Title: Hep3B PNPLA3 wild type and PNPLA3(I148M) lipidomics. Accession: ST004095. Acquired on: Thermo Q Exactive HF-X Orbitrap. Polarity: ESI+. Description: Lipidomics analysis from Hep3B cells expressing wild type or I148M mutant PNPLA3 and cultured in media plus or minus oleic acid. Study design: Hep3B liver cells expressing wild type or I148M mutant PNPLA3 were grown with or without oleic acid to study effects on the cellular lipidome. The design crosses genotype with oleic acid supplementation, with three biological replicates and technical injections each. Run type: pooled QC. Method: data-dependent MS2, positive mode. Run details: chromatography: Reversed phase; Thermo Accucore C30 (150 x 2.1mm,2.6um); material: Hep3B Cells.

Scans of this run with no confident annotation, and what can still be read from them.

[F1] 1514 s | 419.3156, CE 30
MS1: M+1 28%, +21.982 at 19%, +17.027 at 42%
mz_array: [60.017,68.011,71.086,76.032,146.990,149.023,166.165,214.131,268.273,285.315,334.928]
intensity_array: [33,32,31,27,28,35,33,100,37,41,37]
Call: Ion formula probably C26H43O4+. A better scan would help confirm this. Some main peaks are unassigned, so the spectrum may be mixed.

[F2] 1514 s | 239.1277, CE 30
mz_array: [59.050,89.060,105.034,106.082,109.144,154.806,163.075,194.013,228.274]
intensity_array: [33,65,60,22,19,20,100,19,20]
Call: Ion formula probably C13H19O4+. This spectrum alone may not be enough to confirm it. Estimated probability 0.84. The spectrum may be mixed.
Peaks:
- 59.050 = C3H7O+ (loss of C10H12O3)
- 89.060 = C4H9O2+ (loss of C9H10O2)
- 105.034 = C7H5O+ (loss of C6H14O3)
- 163.075 = C10H11O2+ (loss of C3H8O2)

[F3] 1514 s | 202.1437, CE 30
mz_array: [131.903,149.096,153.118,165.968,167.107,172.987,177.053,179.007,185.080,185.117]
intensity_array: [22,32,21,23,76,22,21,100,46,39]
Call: Ion formula probably C10H20NO3+. This spectrum alone may not be enough to confirm it. Some main peaks are unassigned, so the spectrum may be mixed. The spectrum may be mixed.

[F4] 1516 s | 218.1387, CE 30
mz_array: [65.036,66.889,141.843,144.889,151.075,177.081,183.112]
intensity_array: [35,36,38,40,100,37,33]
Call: Ion formula probably C10H20NO4+. A better scan would help confirm this. The spectrum may be mixed.

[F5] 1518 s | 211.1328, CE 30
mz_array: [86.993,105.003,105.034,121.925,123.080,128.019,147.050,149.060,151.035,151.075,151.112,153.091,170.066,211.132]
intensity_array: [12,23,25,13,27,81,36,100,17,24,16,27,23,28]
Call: Ion formula probably C12H19O3+. Estimated probability 0.58. The spectrum may be mixed.
Peaks:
- 105.034 = C7H5O+ (loss of C5H14O2)
- 123.080 = C8H11O+ (loss of C4H8O2)
- 149.060 = C9H9O2+ (loss of C3H10O)
- 151.075 = C9H11O2+ (loss of C3H8O)
- 151.112 = C10H15O+ (loss of C2H4O2)
- 153.091 = C9H13O2+ (loss of C3H6O)
- 211.132 = C12H19O3+ (precursor)

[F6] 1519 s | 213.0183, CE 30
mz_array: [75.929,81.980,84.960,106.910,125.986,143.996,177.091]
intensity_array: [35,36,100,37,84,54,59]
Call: Reads as inorganic or metal-containing ion. Estimated probability 0.65. The spectrum may be mixed.

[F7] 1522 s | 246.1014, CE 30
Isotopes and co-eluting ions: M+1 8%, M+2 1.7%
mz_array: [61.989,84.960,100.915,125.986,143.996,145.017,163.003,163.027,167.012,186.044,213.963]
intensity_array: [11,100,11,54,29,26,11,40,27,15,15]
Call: Reads as calcium adduct ion (CaC9H20NO4+). Estimated probability 0.85.

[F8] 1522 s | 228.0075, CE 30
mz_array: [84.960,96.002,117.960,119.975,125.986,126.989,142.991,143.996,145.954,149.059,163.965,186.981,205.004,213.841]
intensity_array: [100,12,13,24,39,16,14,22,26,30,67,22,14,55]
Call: Reads as inorganic or metal-containing ion. Estimated probability 0.80. The spectrum may be mixed.

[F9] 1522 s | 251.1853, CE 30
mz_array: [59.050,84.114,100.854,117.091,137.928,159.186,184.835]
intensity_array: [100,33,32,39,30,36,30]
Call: Tentatively Tetrapropylene glycol, CC(O)COC(C)COC(C)COC(C)CO (C12H26O5, [M+H]+). Some main peaks are unassigned, so the spectrum may be mixed. The spectrum may be mixed.

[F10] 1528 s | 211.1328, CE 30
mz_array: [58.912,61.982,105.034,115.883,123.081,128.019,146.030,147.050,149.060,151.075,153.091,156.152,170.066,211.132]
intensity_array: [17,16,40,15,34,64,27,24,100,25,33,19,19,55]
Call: Ion formula probably C12H19O3+. This spectrum alone may not be enough to confirm it. Estimated probability 0.80. The spectrum may be mixed.
Peaks:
- 105.034 = C7H5O+ (loss of C5H14O2)
- 123.081 = C8H11O+ (loss of C4H8O2)
- 149.060 = C9H9O2+ (loss of C3H10O)
- 151.075 = C9H11O2+ (loss of C3H8O)
- 153.091 = C9H13O2+ (loss of C3H6O)
- 211.132 = C12H19O3+ (precursor)

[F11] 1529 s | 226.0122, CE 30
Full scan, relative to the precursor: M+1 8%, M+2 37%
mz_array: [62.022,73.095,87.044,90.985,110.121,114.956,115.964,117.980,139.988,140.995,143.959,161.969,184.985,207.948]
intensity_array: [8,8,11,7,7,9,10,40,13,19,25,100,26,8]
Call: Reads as inorganic or metal-containing ion. Estimated probability 0.80.

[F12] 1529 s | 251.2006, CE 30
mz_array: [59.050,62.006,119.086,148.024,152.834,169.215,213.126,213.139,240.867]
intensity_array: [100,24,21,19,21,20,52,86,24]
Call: Unassigned. The spectrum may be mixed.

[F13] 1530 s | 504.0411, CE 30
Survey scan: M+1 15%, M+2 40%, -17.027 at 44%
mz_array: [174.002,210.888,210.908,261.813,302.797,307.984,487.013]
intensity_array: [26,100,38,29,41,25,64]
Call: Reads as inorganic or metal-containing ion. Estimated probability 0.65.

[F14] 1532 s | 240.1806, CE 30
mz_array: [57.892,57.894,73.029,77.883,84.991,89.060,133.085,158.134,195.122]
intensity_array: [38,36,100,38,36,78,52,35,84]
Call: Ion formula probably C10H26NO5+. This spectrum alone may not be enough to confirm it. Estimated probability 0.67. The spectrum may be mixed.
Structure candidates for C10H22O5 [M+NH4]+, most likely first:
- 3,6,9,12-Tetraoxatetradecan-1-ol, CCOCCOCCOCCOCCO: 0.32
- none of these: 0.68
Peaks:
- 73.029 = C3H5O2+ (loss of C7H21NO3)
- 89.060 = C4H9O2+ (loss of C6H17NO3)
- 195.122 = C8H19O5+ (loss of C2H7N)

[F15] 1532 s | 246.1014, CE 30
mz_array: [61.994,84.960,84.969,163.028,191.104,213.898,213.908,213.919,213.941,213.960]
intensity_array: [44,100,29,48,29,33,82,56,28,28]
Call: Reads as calcium adduct ion (CaC9H20NO4+). A better scan would help confirm this. Estimated probability 0.84. The spectrum may be mixed.

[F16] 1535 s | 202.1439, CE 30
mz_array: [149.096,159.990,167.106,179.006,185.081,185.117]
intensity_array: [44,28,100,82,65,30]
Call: C10H20NO3+; most likely C10H16O3 as [M+NH4]+. No structure assigned. The spectrum may be mixed.

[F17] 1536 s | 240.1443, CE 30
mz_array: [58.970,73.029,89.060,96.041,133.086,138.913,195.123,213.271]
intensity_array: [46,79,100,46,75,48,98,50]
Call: [M+NH4]+ of C9H18O6; a weak lead is 2-[2-[2-(2-hydroxyethoxy)ethoxy]ethoxy]ethyl formate, O=COCCOCCOCCOCCO or something close to it. Class: Carboxylic acids and derivatives. Estimated probability 0.52. The spectrum may be mixed.
Structure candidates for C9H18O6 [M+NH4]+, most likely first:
- 2-[2-[2-(2-hydroxyethoxy)ethoxy]ethoxy]ethyl formate, O=COCCOCCOCCOCCO: 0.41
- none of these: 0.59
Peaks:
- 73.029 = C3H5O2+ (loss of C6H17NO4)
- 89.060 = C4H9O2+ (loss of C5H13NO4)
- 133.086 = C6H13O3+ (loss of C3H9NO3)
- 195.123 = C8H19O5+ (loss of CH3NO)

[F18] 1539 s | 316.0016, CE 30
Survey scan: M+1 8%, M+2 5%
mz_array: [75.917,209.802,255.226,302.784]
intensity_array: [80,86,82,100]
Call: Reads as inorganic or metal-containing ion. Estimated probability 0.65.

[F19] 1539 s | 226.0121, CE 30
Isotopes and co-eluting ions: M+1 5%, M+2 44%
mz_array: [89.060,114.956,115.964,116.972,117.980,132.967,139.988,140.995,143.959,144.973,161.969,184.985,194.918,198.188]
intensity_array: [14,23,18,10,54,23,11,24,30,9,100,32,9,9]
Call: Reads as inorganic or metal-containing ion. Estimated probability 0.80.

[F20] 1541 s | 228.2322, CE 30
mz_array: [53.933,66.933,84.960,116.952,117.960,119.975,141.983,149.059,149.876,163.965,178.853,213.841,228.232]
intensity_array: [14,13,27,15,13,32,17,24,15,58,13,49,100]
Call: Ion formula probably C14H30NO+. This spectrum alone may not be enough to confirm it. Some main peaks are unassigned, so the spectrum may be mixed. The spectrum may be mixed.

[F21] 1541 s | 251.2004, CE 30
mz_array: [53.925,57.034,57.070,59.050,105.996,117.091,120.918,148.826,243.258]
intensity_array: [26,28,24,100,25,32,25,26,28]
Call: Ion formula probably C16H27O2+. This spectrum alone may not be enough to confirm it. Estimated probability 0.84. The spectrum may be mixed.
Peaks:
- 57.034 = C3H5O+ (loss of C13H22O)
- 57.070 = C4H9+ (loss of C12H18O2)
- 59.050 = C3H7O+ (loss of C13H20O)
- 117.091 = C6H13O2+ (loss of C10H14)

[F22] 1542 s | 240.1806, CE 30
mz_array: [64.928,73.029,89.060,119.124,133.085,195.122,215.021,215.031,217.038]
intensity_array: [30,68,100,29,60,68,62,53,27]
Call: Ion formula probably C10H26NO5+. This spectrum alone may not be enough to confirm it. The spectrum may be mixed.

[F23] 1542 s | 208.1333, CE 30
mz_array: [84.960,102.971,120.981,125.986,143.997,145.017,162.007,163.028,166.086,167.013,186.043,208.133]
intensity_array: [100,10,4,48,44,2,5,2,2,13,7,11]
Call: Ion formula probably C12H18NO2+. This spectrum alone may not be enough to confirm it. Some main peaks are unassigned, so the spectrum may be mixed. The spectrum may be mixed.

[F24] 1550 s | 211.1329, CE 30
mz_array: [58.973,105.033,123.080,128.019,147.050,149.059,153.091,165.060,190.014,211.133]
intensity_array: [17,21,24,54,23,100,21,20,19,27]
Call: Ion formula probably C12H19O3+. Estimated probability 0.54. The spectrum may be mixed.
Peaks:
- 105.033 = C7H5O+ (loss of C5H14O2)
- 123.080 = C8H11O+ (loss of C4H8O2)
- 149.059 = C9H9O2+ (loss of C3H10O)
- 153.091 = C9H13O2+ (loss of C3H6O)
- 211.133 = C12H19O3+ (precursor)

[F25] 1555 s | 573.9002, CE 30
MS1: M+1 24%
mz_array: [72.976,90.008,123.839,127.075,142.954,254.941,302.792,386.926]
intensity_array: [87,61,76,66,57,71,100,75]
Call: Reads as inorganic or metal-containing ion. Estimated probability 0.65.

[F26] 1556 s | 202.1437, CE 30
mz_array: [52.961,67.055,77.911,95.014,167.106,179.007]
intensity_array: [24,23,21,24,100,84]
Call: C10H20NO3+; most likely C10H16O3 as [M+NH4]+. No structure assigned. A better scan would help confirm this. Estimated probability 0.76. The spectrum may be mixed.
Peaks:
- 67.055 = C5H7+ (loss of C5H13NO3)
- 95.014 = C5H3O2+ (loss of C5H17NO)
- 167.106 = C10H15O2+ (loss of H2O + NH3)

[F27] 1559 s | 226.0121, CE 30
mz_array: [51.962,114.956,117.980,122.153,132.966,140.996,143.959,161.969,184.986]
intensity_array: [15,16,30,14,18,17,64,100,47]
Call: Reads as inorganic or metal-containing ion. Estimated probability 0.80. The spectrum may be mixed.

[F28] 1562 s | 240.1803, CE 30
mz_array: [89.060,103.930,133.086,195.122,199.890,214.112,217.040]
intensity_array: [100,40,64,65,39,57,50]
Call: The ion is C10H26NO5+. A better scan would help confirm this. Some main peaks are unassigned, so the spectrum may be mixed. The spectrum may be mixed.

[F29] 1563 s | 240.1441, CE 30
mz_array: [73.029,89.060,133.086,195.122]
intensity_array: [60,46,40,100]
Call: [M+NH4]+ of C9H18O6; a weak lead is 2-[2-[2-(2-hydroxyethoxy)ethoxy]ethoxy]ethyl formate, O=COCCOCCOCCOCCO or something close to it. Class: Carboxylic acids and derivatives. Estimated probability 0.52. The spectrum may be mixed.
Structure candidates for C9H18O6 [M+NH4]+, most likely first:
- 2-[2-[2-(2-hydroxyethoxy)ethoxy]ethoxy]ethyl formate, O=COCCOCCOCCOCCO: 0.43
- none of these: 0.57
Peaks:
- 73.029 = C3H5O2+ (loss of C6H17NO4)
- 89.060 = C4H9O2+ (loss of C5H13NO4)
- 133.086 = C6H13O3+ (loss of C3H9NO3)
- 195.122 = C8H19O5+ (loss of CH3NO)
